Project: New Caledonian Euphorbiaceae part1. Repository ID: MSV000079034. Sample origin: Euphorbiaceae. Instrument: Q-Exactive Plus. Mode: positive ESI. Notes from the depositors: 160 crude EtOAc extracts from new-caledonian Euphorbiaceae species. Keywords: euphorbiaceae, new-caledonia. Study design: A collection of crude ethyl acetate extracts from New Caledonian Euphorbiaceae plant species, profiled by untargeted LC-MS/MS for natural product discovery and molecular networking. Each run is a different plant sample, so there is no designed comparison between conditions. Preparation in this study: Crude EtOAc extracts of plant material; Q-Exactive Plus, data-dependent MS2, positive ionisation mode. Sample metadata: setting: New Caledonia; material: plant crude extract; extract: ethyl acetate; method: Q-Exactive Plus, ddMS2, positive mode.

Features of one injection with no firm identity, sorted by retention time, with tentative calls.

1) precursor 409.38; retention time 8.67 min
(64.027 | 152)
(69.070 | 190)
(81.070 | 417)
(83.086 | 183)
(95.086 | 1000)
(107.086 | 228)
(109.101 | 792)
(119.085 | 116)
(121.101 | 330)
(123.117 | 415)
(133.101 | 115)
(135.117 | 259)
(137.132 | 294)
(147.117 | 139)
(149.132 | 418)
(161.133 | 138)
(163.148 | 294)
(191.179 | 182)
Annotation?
By mass alone: 163.148 C12H19+, 161.133 C12H17+, 137.132 C10H17+, 119.085 C9H11+, 109.101 C8H13+, 107.086 C8H11+, 95.086 C7H11+, 83.086 C6H11+, 81.070 C6H9+, 69.070 C5H9+.

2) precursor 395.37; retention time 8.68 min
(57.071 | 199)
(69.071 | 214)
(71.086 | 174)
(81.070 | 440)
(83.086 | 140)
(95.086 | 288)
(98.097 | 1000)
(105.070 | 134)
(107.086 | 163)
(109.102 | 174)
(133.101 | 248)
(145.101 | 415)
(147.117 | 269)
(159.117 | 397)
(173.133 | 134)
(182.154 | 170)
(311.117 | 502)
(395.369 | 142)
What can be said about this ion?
By mass alone: 173.133 C13H17+, 159.117 C12H15+, 145.101 C11H13+, 109.102 C8H13+, 107.086 C8H11+, 105.070 C8H9+, 98.097 C6H12N+, 95.086 C7H11+, 83.086 C6H11+, 81.070 C6H9+, 71.086 C5H11+, 69.071 C5H9+.

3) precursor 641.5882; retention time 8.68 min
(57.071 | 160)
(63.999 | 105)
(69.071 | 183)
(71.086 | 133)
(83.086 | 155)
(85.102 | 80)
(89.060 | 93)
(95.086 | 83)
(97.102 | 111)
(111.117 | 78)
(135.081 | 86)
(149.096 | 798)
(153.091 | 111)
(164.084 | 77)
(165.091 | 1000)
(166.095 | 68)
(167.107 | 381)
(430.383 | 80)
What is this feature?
By mass alone: 149.096 C10H13O+, 135.081 C9H11O+, 111.117 C8H15+, 97.102 C7H13+, 95.086 C7H11+, 89.060 C4H9O2+, 85.102 C6H13+, 83.086 C6H11+, 71.086 C5H11+, 69.071 C5H9+.

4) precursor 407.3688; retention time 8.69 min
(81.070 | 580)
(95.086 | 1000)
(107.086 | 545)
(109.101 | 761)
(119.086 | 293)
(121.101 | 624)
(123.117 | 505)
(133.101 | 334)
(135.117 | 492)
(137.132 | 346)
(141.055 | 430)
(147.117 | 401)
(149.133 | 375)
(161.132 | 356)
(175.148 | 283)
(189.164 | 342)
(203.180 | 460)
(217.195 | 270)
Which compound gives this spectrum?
By mass alone: 161.132 C12H17+, 141.055 C7H9O3+, 137.132 C10H17+, 119.086 C9H11+, 109.101 C8H13+, 107.086 C8H11+, 95.086 C7H11+, 81.070 C6H9+.

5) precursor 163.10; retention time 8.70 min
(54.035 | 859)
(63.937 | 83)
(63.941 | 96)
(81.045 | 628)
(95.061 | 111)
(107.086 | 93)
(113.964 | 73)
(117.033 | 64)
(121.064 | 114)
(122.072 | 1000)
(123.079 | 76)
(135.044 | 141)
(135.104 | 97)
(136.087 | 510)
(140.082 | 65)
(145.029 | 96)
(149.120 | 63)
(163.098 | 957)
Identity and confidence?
By mass alone: 136.087 C7H10N3+, 122.072 C6H8N3+, 107.086 C8H11+, 95.061 C5H7N2+, 81.045 C4H5N2+.

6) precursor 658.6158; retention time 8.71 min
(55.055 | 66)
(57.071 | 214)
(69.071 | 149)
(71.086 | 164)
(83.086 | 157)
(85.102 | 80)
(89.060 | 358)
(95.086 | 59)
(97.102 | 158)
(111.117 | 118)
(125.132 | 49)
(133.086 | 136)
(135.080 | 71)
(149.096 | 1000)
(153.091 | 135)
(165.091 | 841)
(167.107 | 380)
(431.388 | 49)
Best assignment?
By mass alone: 149.096 C10H13O+, 135.080 C9H11O+, 111.117 C8H15+, 97.102 C7H13+, 95.086 C7H11+, 89.060 C4H9O2+, 85.102 C6H13+, 83.086 C6H11+, 71.086 C5H11+, 69.071 C5H9+, 57.071 C4H9+, 55.055 C4H7+.

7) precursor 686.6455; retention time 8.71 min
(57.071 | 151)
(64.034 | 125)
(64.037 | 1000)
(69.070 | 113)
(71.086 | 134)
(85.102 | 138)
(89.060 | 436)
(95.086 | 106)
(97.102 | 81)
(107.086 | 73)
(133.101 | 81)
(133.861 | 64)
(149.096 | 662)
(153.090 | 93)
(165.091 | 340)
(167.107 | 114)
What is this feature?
By mass alone: 149.096 C10H13O+, 107.086 C8H11+, 97.102 C7H13+, 95.086 C7H11+, 89.060 C4H9O2+, 85.102 C6H13+, 71.086 C5H11+, 69.070 C5H9+, 57.071 C4H9+.

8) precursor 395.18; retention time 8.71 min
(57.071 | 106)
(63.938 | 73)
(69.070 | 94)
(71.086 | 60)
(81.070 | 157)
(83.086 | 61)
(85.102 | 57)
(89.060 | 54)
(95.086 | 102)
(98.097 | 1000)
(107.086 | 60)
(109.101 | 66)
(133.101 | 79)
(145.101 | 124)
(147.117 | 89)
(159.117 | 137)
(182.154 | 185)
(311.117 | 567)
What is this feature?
By mass alone: 159.117 C12H15+, 145.101 C11H13+, 109.101 C8H13+, 107.086 C8H11+, 98.097 C6H12N+, 95.086 C7H11+, 89.060 C4H9O2+, 85.102 C6H13+, 83.086 C6H11+, 81.070 C6H9+, 71.086 C5H11+, 69.070 C5H9+, 57.071 C4H9+.

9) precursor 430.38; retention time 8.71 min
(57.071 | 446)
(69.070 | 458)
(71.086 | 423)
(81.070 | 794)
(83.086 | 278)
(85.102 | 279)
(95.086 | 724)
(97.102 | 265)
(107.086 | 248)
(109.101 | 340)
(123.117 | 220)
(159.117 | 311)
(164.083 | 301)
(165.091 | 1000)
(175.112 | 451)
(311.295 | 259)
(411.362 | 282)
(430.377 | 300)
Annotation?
By mass alone: 159.117 C12H15+, 109.101 C8H13+, 107.086 C8H11+, 97.102 C7H13+, 95.086 C7H11+, 85.102 C6H13+, 83.086 C6H11+, 81.070 C6H9+, 71.086 C5H11+, 69.070 C5H9+, 57.071 C4H9+.

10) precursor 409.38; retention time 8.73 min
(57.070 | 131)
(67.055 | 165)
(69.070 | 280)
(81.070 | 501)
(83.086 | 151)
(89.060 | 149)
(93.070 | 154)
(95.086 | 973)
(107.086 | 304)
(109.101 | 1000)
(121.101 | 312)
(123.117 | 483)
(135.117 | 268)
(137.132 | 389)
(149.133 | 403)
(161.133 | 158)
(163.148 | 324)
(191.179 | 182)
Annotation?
By mass alone: 163.148 C12H19+, 161.133 C12H17+, 137.132 C10H17+, 109.101 C8H13+, 107.086 C8H11+, 95.086 C7H11+, 93.070 C7H9+, 89.060 C4H9O2+, 83.086 C6H11+, 81.070 C6H9+, 69.070 C5H9+, 67.055 C5H7+, 57.070 C4H9+.

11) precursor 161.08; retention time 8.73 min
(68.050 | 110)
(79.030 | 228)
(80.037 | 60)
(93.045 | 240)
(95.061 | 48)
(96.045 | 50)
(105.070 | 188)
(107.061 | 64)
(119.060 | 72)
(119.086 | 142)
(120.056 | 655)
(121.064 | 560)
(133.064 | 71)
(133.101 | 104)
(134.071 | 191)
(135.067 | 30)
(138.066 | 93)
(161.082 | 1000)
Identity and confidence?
By mass alone: 107.061 C6H7N2+, 96.045 C5H6NO+, 95.061 C5H7N2+, 93.045 C5H5N2+, 79.030 C4H3N2+, 68.050 C4H6N+.

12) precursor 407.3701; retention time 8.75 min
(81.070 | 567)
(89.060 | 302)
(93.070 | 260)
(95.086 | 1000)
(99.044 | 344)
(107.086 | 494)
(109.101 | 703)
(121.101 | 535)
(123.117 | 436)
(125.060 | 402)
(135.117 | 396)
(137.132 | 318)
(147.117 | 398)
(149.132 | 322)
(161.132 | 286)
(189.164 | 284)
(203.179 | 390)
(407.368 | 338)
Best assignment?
By mass alone: 161.132 C12H17+, 137.132 C10H17+, 125.060 C7H9O2+, 109.101 C8H13+, 107.086 C8H11+, 99.044 C5H7O2+, 95.086 C7H11+, 93.070 C7H9+, 89.060 C4H9O2+, 81.070 C6H9+.

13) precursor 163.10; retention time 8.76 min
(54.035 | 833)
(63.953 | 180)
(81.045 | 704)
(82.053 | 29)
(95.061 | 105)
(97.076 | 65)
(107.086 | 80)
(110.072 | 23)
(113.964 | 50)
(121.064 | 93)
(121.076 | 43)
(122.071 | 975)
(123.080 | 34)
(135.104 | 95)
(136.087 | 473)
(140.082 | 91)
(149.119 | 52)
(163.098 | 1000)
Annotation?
By mass alone: 107.086 C8H11+, 95.061 C5H7N2+, 81.045 C4H5N2+.

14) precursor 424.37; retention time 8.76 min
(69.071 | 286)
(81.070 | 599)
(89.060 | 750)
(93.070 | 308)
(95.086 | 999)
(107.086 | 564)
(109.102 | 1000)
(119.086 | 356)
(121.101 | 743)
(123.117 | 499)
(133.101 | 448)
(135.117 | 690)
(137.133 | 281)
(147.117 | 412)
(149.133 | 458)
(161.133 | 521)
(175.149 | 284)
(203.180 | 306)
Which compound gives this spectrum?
By mass alone: 161.133 C12H17+, 137.133 C10H17+, 119.086 C9H11+, 109.102 C8H13+, 107.086 C8H11+, 95.086 C7H11+, 93.070 C7H9+, 89.060 C4H9O2+, 81.070 C6H9+, 69.071 C5H9+.

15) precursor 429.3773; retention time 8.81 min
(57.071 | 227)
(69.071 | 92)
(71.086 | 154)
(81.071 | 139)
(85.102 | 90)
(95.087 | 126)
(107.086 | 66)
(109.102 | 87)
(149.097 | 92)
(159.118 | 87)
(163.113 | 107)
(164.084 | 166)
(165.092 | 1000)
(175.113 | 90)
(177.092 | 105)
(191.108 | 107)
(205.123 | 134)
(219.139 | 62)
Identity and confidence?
By mass alone: 163.113 C11H15O+, 107.086 C8H11+.
